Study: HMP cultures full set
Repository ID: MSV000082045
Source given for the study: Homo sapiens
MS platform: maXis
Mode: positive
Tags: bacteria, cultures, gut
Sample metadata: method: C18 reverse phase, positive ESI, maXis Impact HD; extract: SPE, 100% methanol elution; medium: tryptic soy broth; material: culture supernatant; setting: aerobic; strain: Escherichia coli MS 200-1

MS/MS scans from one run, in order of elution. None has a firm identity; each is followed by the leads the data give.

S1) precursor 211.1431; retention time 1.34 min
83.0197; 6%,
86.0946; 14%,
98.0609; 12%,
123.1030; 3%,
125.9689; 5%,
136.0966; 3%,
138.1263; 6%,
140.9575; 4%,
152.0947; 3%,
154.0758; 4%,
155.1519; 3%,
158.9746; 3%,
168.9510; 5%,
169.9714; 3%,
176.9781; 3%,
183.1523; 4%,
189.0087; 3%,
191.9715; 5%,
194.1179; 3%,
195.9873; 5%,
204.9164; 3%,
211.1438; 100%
The ion is C11H19N2O2+.

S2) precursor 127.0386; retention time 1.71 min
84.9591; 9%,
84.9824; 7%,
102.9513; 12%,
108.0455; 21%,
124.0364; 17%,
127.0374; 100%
Tentative composition C6H7O3+. A better scan would help confirm this.

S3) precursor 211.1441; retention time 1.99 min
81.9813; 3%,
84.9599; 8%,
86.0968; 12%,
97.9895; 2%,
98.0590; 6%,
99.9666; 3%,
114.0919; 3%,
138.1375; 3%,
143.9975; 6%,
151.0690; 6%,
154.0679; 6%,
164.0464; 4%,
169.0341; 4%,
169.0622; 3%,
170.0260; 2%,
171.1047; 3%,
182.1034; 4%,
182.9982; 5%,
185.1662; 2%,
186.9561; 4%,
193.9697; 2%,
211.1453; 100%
Tentative composition C11H19N2O2+.

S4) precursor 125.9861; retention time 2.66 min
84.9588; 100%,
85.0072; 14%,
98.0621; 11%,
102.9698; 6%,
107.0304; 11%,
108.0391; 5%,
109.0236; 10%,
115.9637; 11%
Reads as calcium adduct ion (CaC3H4NO2+). (p = 0.65)

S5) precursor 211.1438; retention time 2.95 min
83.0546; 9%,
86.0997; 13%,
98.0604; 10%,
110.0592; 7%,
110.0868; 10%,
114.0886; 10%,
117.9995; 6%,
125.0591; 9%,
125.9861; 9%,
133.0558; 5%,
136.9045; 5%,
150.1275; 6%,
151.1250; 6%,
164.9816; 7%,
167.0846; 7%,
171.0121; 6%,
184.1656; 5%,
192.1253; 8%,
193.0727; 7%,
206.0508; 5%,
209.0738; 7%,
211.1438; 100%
Tentative composition C11H19N2O2+.

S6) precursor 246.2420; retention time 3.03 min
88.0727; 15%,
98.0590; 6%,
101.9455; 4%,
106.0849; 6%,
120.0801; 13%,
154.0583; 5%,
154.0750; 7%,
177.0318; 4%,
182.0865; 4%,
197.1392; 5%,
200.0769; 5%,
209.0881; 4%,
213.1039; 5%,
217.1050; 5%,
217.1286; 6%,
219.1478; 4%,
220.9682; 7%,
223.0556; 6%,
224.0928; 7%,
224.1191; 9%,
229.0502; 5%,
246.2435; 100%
The ion is C14H32NO2+. A better scan would help confirm this.

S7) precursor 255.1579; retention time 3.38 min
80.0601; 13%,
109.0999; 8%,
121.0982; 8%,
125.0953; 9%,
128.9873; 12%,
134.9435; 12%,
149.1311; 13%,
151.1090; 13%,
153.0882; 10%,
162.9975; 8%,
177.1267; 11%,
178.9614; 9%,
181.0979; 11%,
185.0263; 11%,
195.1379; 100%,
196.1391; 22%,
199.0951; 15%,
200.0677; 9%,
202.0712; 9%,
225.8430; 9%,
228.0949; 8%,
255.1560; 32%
The ion is C14H23O4+. A better scan would help confirm this. (p = 0.90).
Peak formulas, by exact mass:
  109.0999 C8H13+
  125.0953 C8H13O+
  149.1311 C11H17+
  177.1267 C12H17O+
  195.1379 C12H19O2+
  199.0951 C10H15O4+
  255.1560 C14H23O4+ (precursor)

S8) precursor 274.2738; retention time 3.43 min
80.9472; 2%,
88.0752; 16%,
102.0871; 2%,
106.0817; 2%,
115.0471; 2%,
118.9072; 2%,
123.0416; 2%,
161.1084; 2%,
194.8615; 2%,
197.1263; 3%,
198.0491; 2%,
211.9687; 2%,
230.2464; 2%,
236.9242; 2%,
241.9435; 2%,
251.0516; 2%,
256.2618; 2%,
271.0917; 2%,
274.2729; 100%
The ion is C16H36NO2+.

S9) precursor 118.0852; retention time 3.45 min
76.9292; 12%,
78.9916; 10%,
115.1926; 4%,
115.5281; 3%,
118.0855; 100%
Tentative composition C5H12NO2+. A better scan would help confirm this.

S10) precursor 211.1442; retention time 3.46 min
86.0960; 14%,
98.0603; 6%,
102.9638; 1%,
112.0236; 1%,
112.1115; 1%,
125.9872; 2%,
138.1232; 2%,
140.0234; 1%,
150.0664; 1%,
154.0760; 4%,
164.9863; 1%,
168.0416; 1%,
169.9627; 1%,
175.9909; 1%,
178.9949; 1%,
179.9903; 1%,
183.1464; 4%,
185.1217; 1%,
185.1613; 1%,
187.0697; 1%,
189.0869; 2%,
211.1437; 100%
Likely formula C11H18N2O2 ([M+H]+, ion C11H19N2O2+). Likely class: Carboxylic acids and derivatives. (p = 0.83).
Peak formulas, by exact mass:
  86.0960 C5H12N+
  98.0603 C5H8NO+
  112.1115 C7H14N+
  211.1437 C11H19N2O2+ (precursor)

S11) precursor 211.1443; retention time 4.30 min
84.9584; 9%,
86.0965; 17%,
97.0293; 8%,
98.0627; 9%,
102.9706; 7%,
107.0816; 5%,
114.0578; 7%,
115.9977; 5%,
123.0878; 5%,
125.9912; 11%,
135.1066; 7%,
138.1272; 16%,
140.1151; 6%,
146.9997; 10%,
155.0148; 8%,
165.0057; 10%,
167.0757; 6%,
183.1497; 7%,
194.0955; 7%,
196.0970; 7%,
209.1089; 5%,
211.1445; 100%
Tentative composition C11H19N2O2+.

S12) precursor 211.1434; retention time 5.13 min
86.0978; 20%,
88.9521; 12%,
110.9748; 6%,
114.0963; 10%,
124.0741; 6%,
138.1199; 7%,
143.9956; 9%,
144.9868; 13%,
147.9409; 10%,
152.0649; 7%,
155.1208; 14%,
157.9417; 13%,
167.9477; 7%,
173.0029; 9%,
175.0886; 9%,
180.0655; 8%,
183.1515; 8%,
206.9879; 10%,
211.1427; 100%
Likely formula C11H18N2O2 ([M+H]+, ion C11H19N2O2+).

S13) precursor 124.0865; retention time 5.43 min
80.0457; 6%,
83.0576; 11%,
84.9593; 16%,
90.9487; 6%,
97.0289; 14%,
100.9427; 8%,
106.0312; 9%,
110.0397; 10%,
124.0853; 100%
The ion is C6H10N3+. A better scan would help confirm this.

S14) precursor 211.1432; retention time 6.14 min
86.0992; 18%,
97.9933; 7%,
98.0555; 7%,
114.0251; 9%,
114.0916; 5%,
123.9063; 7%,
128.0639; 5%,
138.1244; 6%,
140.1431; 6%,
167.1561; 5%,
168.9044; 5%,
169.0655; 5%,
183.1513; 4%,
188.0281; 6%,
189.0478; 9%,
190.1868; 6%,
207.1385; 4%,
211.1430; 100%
Tentative composition C11H19N2O2+.

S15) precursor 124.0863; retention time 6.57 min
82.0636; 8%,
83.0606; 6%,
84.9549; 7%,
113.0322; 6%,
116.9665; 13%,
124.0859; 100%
The ion is C6H10N3+. A better scan would help confirm this.
